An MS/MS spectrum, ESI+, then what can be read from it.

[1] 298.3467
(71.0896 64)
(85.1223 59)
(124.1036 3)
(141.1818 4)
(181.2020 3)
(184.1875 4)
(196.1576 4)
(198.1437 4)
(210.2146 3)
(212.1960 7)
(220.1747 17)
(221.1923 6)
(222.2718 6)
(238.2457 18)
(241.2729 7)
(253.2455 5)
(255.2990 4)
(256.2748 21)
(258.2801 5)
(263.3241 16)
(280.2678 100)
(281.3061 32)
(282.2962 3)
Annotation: Tentative composition C20H44N+. Much of the strong signal is not assigned to this ion. RT = 45.2 min

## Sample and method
Sample origin: Homo sapiens
Acquired on: LTQ Orbitrap Velos
Run details: extract: MPLEx chloroform/methanol, lipid phase; treatment: icMERS-CoV infection; time: 0 h; method: lipidomics, positive mode, LC-MS/MS, LTQ Orbitrap Velos; material: primary human airway epithelial cells
Study: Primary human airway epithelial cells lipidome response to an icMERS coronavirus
